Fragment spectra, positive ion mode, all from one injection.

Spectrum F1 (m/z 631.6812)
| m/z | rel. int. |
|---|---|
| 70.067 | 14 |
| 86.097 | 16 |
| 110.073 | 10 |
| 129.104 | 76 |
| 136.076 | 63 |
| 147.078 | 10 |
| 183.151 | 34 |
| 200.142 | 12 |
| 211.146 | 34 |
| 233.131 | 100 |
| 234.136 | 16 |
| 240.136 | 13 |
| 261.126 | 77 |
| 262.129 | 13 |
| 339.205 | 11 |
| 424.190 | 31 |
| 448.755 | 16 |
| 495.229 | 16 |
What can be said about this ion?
Fragments with one fitting formula: 86.097 C5H12N+, 70.067 C4H8N+. Formula: undetermined. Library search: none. Retention 192 s.

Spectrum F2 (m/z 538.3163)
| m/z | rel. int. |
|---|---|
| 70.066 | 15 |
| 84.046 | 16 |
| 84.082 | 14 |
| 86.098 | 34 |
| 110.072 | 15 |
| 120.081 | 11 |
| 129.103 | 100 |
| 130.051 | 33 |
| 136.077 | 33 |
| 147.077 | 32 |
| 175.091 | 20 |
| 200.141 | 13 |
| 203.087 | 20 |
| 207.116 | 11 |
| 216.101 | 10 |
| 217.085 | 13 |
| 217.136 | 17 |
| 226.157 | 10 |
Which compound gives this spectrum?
Fragments with one fitting formula: 86.098 C5H12N+, 84.082 C5H10N+, 70.066 C4H8N+. Formula: undetermined. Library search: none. Retention 192 s.

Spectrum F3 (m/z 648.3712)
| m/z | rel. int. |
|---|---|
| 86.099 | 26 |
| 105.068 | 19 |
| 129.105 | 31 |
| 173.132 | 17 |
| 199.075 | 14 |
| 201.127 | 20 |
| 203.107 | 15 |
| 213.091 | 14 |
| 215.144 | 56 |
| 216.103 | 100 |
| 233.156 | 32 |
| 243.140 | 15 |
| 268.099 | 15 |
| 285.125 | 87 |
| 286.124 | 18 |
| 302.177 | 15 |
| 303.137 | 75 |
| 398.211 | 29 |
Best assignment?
Candidate ion formulas, none certain: C35H54NO10+, score 0.40; C28H58NO15+, score 0.18; C42H50NO5+, score 0.11. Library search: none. Retention 193 s.

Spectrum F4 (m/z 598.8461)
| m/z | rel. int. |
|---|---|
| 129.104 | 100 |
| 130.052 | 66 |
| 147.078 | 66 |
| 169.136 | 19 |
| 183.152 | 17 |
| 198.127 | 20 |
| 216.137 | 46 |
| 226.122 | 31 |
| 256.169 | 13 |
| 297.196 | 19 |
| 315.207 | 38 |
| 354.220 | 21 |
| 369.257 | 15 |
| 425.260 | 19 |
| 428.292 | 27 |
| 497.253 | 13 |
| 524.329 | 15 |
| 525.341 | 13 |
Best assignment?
Formula: undetermined. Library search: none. Retention 196 s.

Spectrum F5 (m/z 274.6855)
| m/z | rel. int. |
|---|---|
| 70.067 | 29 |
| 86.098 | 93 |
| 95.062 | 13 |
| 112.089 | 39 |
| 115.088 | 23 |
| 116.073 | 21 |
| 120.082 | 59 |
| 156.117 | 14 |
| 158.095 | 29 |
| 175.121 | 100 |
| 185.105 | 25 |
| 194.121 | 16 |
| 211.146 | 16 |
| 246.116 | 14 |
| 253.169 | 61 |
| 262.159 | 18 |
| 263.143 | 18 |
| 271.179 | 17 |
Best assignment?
Formula: undetermined. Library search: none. Retention 196 s.

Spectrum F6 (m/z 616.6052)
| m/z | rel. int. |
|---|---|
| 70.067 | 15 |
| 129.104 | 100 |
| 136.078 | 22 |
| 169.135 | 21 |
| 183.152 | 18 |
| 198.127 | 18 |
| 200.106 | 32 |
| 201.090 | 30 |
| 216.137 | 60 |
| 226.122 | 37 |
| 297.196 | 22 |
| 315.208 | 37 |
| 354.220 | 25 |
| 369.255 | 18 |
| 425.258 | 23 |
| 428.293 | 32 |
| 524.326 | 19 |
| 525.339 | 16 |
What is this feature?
Fragments with one fitting formula: 169.135 C9H17N2O+. Formula: undetermined. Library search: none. Retention 198 s.

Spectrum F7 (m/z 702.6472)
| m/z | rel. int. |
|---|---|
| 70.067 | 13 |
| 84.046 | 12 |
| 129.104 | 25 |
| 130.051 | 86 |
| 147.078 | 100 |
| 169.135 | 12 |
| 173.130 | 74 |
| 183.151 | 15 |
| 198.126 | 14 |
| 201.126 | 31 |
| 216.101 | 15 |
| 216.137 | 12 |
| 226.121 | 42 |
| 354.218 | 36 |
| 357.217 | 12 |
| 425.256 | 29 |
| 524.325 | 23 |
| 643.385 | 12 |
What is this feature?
Fragments with one fitting formula: 84.046 C4H6NO+. Formula: undetermined. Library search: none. Retention 199 s.

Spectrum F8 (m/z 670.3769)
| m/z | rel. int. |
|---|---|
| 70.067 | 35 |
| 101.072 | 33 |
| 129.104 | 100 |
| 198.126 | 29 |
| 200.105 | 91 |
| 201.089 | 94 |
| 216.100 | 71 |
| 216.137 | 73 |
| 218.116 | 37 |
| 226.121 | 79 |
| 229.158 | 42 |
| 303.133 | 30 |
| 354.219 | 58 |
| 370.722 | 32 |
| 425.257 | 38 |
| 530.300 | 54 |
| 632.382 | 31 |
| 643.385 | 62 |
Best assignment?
Fragments with one fitting formula: 101.072 C4H9N2O+. Formula: undetermined. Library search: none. Retention 199 s.

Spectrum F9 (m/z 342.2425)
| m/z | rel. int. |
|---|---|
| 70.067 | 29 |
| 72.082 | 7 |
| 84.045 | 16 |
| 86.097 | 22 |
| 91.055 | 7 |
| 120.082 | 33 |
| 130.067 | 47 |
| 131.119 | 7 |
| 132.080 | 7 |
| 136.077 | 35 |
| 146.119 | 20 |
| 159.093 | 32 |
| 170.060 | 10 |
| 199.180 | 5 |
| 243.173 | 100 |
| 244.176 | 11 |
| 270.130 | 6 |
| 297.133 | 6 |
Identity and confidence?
Fragments with one fitting formula: 146.119 C7H16NO2+, 86.097 C5H12N+, 70.067 C4H8N+. Formula: undetermined. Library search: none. Retention 201 s.

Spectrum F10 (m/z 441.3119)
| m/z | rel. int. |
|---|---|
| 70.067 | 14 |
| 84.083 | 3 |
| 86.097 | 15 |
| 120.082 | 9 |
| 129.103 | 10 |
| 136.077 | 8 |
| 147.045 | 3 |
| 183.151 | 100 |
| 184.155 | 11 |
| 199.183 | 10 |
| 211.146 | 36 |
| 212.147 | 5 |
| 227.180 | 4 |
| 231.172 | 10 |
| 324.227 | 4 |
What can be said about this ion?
Fragments with one fitting formula: 86.097 C5H12N+, 70.067 C4H8N+. Formula: undetermined. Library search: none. Retention 201 s.

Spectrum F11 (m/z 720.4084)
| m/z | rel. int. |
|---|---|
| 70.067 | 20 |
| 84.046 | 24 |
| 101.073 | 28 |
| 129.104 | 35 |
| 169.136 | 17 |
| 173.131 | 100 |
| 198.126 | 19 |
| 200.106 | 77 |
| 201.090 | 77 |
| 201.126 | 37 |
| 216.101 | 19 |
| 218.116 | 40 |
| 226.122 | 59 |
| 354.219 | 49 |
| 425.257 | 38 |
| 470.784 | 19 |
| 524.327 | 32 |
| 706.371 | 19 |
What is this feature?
Fragments with one fitting formula: 101.073 C4H9N2O+, 84.046 C4H6NO+. Formula: undetermined. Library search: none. Retention 202 s.

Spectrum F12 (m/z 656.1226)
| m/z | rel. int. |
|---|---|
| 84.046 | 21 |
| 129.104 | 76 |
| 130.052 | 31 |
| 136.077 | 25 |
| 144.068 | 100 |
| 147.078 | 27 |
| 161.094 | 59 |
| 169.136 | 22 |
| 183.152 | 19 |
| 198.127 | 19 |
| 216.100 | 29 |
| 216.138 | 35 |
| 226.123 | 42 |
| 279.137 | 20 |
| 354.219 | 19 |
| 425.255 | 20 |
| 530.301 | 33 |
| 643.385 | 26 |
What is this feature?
Fragments with one fitting formula: 84.046 C4H6NO+. Formula: undetermined. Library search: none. Retention 203 s.

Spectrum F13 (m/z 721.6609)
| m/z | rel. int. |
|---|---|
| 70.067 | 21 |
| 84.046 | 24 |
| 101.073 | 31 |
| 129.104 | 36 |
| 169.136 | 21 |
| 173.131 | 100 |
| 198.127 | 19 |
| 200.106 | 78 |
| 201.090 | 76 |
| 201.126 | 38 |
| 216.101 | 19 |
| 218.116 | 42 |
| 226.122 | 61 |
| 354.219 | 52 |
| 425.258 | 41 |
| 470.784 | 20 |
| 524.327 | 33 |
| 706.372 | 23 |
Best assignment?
Candidate ion formulas, none certain: C48H85N2O2+, score 0.10. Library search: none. Retention 203 s.

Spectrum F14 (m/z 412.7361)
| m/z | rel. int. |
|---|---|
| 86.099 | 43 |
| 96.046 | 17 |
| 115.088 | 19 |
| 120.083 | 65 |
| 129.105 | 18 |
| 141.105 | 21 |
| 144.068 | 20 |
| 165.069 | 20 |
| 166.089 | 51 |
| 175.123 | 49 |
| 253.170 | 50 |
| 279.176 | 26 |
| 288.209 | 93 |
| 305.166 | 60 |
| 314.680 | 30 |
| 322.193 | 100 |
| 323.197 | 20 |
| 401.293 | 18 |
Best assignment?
Fragments with one fitting formula: 115.088 C5H11N2O+. Formula: undetermined. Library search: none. Retention 206 s.

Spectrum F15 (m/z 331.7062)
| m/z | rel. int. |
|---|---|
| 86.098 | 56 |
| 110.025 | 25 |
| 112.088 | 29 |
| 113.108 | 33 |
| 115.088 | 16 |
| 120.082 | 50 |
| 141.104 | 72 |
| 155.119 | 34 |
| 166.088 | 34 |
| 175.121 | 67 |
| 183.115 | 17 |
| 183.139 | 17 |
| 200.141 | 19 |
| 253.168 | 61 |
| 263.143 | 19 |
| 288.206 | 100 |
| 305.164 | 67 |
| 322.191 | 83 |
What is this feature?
Fragments with one fitting formula: 115.088 C5H11N2O+, 113.108 C6H13N2+, 86.098 C5H12N+. Formula: undetermined. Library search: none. Retention 207 s.

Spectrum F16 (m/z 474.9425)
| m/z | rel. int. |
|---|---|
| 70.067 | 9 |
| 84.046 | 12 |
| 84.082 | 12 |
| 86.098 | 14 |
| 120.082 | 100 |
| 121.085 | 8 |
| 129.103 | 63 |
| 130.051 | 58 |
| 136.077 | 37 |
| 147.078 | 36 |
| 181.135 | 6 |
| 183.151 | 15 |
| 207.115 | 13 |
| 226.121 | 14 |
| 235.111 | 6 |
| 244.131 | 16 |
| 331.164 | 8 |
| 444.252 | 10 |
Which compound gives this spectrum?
Fragments with one fitting formula: 86.098 C5H12N+, 84.082 C5H10N+, 84.046 C4H6NO+. Formula: undetermined. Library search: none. Retention 207 s.

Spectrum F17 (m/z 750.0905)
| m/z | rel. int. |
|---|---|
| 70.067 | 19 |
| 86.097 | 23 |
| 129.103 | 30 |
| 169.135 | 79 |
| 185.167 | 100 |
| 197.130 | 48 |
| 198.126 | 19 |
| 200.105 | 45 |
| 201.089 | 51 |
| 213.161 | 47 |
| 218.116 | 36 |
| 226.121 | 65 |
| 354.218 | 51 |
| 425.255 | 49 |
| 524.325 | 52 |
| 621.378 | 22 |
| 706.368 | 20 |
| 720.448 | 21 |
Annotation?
Fragments with one fitting formula: 169.135 C9H17N2O+, 86.097 C5H12N+. Formula: undetermined. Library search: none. Retention 208 s.

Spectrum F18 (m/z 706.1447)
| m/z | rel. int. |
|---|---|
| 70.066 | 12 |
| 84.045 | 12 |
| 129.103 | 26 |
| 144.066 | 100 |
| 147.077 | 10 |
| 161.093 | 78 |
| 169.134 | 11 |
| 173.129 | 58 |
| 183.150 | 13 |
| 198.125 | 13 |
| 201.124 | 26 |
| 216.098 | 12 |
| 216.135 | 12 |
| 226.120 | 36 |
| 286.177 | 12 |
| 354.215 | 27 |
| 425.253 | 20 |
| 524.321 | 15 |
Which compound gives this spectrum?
Fragments with one fitting formula: 84.045 C4H6NO+, 70.066 C4H8N+. Formula: undetermined. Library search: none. Retention 208 s.

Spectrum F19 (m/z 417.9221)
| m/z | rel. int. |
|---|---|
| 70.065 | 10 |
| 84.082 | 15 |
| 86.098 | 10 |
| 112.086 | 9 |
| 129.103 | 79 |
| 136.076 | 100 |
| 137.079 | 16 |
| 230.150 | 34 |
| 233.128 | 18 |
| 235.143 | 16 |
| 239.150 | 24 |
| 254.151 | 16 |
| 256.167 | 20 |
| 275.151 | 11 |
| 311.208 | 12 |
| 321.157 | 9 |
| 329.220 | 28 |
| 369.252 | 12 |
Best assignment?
Fragments with one fitting formula: 86.098 C5H12N+, 84.082 C5H10N+, 70.065 C4H8N+. Formula: undetermined. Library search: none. Retention 209 s.

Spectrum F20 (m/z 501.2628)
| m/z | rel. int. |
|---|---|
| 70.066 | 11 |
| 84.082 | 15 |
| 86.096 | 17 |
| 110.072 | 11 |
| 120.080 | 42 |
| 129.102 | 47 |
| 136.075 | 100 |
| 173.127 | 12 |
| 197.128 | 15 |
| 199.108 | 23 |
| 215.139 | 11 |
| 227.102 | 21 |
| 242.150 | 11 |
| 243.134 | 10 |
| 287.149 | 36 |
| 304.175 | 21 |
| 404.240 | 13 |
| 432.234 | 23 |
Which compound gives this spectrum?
Fragments with one fitting formula: 86.096 C5H12N+, 84.082 C5H10N+, 70.066 C4H8N+. Formula: undetermined. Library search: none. Retention 211 s.

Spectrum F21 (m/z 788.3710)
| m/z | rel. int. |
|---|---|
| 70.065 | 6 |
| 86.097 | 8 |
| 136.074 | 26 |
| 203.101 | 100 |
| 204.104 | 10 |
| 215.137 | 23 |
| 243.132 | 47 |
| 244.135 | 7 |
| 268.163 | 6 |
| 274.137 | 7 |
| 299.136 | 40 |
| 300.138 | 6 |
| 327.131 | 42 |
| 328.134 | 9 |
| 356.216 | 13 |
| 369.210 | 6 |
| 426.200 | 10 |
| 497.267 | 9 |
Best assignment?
Fragments with one fitting formula: 86.097 C5H12N+, 70.065 C4H8N+. Formula: undetermined. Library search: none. Retention 212 s.

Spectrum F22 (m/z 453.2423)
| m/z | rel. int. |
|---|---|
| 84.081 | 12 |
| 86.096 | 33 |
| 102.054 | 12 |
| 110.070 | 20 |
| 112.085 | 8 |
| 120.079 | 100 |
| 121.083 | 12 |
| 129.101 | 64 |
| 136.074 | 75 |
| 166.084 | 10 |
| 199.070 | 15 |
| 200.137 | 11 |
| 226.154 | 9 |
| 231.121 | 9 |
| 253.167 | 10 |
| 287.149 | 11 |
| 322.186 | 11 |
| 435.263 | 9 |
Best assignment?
Fragments with one fitting formula: 102.054 C4H8NO2+, 86.096 C5H12N+, 84.081 C5H10N+. Formula: undetermined. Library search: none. Retention 212 s.

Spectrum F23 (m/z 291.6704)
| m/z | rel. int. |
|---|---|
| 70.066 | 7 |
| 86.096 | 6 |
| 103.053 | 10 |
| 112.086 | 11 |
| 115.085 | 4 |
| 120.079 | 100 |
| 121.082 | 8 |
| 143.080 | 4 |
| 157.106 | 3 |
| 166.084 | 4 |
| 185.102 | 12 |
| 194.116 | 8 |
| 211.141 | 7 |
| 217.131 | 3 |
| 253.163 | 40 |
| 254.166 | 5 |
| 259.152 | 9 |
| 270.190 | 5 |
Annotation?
Fragments with one fitting formula: 86.096 C5H12N+, 70.066 C4H8N+. Formula: undetermined. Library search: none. Retention 213 s.

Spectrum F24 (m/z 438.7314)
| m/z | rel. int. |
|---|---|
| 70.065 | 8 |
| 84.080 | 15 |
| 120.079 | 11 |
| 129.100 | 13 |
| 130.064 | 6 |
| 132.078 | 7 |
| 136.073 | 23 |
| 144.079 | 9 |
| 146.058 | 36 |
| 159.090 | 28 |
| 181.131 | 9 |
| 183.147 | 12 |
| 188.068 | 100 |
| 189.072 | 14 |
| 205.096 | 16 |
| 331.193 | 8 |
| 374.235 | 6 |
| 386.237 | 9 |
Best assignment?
Fragments with one fitting formula: 84.080 C5H10N+, 70.065 C4H8N+. Formula: undetermined. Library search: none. Retention 214 s.

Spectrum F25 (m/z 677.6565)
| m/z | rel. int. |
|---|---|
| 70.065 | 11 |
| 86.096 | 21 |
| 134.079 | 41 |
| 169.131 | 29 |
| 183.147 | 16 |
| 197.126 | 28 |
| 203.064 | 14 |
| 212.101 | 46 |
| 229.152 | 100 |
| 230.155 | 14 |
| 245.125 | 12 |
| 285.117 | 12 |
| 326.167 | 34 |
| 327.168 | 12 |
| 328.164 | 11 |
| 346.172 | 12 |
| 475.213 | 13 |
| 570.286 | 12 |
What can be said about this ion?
Fragments with one fitting formula: 134.079 C5H12NO3+, 86.096 C5H12N+, 70.065 C4H8N+. Formula: undetermined. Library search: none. Retention 214 s.

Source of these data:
Source: Mus musculus
Instrument: impact
Preparation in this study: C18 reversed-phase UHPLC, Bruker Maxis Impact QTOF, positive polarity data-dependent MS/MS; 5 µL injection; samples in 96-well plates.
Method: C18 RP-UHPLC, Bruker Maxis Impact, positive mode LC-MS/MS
Keywords: GNPS, Metabolomics, mus musculus
